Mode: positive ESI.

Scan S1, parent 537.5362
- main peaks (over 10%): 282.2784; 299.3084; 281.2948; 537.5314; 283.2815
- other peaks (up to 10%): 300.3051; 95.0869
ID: Tentatively N-[2-(hexadecanoylamino)ethyl]hexadecanamide, CCCCCCCCCCCCCCCC(=O)NCCNC(=O)CCCCCCCCCCCCCCC or a related isomer (C34H68N2O2, [M+H]+). A better scan would help confirm this. (p = 0.57). RT = 9.5 min.
Peak assignments: 537.5314 C34H69N2O2+ (precursor); 282.2784 C18H36NO+; 281.2948 C18H37N2+
Candidates for C34H68N2O2 [M+H]+, with the chance of each: N-[2-(hexadecanoylamino)ethyl]hexadecanamide, CCCCCCCCCCCCCCCC(=O)NCCNC(=O)CCCCCCCCCCCCCCC (0.57); something else (0.43)

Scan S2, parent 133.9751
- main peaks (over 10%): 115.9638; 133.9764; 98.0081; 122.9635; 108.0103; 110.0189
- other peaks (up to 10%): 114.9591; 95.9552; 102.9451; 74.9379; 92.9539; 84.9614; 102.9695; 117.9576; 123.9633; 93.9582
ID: Reads as nickel adduct ion (NiC2H6NO2+). A better scan would help confirm this. (p = 0.73). RT = 10.3 min

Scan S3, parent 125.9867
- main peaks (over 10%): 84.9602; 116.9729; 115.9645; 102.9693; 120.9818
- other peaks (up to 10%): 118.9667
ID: Reads as inorganic or metal-containing ion. (p = 0.80). RT = 10.3 min

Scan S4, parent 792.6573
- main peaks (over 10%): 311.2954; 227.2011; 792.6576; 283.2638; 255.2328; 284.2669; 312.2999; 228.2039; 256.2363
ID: Tentatively CCCCCCCCCCCCCCCCCC(=O)OCCOCCOCCOCCOCCOCCOCCOC(=O)CCCCCCCCCCC or a related isomer (C44H86O10, [M+NH4]+). Class: Glycerolipids. (p = 0.58). RT = 9.2 min.
Peak assignments: 792.6576 C44H90NO10+ (precursor); 311.2954 C20H39O2+; 283.2638 C18H35O2+; 255.2328 C16H31O2+; 227.2011 C14H27O2+
Candidates for C44H86O10 [M+NH4]+, with the chance of each: CCCCCCCCCCCCCCCCCC(=O)OCCOCCOCCOCCOCCOCCOCCOC(=O)CCCCCCCCCCC (0.58); something else (0.42)

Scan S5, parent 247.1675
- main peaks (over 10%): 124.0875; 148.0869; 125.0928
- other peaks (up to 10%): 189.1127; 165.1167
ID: Best ion formula, uncertain: C12H19N6+. A better scan would help confirm this. (p = 0.89). RT = 10.1 min.
Peak assignments: 148.0869 C8H10N3+; 124.0875 C6H10N3+

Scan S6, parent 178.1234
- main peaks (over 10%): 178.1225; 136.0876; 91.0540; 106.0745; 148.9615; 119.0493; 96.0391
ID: Composition C11H16NO+; not identified further. A better scan would help confirm this. RT = 10.1 min

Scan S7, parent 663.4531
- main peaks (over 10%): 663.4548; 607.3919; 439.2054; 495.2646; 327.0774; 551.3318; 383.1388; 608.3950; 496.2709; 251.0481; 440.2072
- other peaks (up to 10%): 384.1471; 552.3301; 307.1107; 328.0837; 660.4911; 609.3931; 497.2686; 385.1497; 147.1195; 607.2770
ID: [M+H]+ of C42H63O4P, probably Tris(2,4-di-tert-butylphenyl)phosphate, CC(C)(C)c1ccc(OP(=O)(Oc2ccc(C(C)(C)C)cc2C(C)(C)C)Oc2ccc(C(C)(C)C)cc2C(C)(C)C)c(C(C)(C)C)c1. (p = 0.80). RT = 9.4 min.
Peak assignments: 663.4548 C42H64O4P+ (precursor); 607.3919 C38H56O4P+; 551.3318 C34H48O4P+; 495.2646 C30H40O4P+; 439.2054 C26H32O4P+; 327.0774 C18H16O4P+; 251.0481 C12H12O4P+
Candidates for C42H63O4P [M+H]+, with the chance of each: Tris(2,4-di-tert-butylphenyl)phosphate, CC(C)(C)c1ccc(OP(=O)(Oc2ccc(C(C)(C)C)cc2C(C)(C)C)Oc2ccc(C(C)(C)C)cc2C(C)(C)C)c(C(C)(C)C)c1 (0.80); something else (0.20)

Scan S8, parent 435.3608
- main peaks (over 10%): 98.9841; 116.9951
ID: C24H52O4P+; most likely C24H51O4P as [M+H]+. No structure assigned. Class: Organic phosphoric acids and derivatives. (p = 0.89). RT = 9.4 min.
Peak assignments: 98.9841 H4O4P+
Candidates for C24H51O4P [M+H]+, with the chance of each: Tris(2-ethylhexyl)phosphate, CCCCC(CC)COP(=O)(OCC(CC)CCCC)OCC(CC)CCCC (0.30); trioctyl phosphate, CCCCCCCCOP(=O)(OCCCCCCCC)OCCCCCCCC (0.08); something else (0.62)

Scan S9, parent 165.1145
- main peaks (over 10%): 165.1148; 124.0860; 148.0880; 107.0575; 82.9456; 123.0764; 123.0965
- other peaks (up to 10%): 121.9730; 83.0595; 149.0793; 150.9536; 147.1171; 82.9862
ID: Best ion formula, uncertain: C8H13N4+. A better scan would help confirm this. RT = 10.2 min

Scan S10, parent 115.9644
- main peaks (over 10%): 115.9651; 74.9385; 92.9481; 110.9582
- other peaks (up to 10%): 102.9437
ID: Reads as inorganic or metal-containing ion. (p = 0.80). RT = 10.2 min

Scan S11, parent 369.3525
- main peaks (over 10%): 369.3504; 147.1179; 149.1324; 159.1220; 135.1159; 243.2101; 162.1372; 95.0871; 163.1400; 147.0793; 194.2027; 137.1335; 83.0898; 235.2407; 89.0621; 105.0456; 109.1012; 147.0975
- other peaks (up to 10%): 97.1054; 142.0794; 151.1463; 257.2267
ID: Best ion formula, uncertain: C27H45+. RT = 9.1 min

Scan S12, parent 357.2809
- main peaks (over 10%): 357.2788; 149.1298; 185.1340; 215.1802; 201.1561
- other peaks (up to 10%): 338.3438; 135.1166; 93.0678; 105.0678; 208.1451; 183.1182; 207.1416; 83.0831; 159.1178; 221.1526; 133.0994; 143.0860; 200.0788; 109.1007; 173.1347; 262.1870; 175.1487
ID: Best ion formula, uncertain: C24H37O2+. A better scan would help confirm this. RT = 10.0 min

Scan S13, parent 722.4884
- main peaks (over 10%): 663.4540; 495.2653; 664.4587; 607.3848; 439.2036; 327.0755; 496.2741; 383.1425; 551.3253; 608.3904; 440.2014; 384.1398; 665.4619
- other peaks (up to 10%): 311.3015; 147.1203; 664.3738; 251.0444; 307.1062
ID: Best ion formula, uncertain: C44H69NO5P+. (p = 0.58). RT = 9.3 min.
Peak assignments: 663.4540 C42H64O4P+; 496.2741 C30H41O4P+•; 495.2653 C30H40O4P+; 440.2014 C25H31NO4P+; 439.2036 C26H32O4P+

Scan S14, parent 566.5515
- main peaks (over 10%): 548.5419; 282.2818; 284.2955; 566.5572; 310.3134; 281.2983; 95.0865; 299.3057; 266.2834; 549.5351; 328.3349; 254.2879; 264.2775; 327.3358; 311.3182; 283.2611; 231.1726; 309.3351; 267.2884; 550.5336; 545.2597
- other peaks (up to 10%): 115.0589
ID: Neutral losses: H2O to 548.5419. Low-mass fragments fit 95.0865 C7H11+. No formula scored well. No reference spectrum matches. RT = 9.3 min

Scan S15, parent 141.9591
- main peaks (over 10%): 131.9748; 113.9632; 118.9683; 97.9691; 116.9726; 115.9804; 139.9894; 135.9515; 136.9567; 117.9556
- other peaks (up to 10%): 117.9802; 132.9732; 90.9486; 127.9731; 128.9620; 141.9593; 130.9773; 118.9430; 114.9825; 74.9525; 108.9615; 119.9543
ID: Reads as inorganic or metal-containing ion. (p = 0.80). RT = 10.3 min

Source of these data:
Organism: Homo sapiens
Mass spectrometer: maXis
Method: maXis QTOF LC-MS
Title: American Gut Project - Subset of High vs Low Plant Eaters - MZmine Processing for FBMN
Tags: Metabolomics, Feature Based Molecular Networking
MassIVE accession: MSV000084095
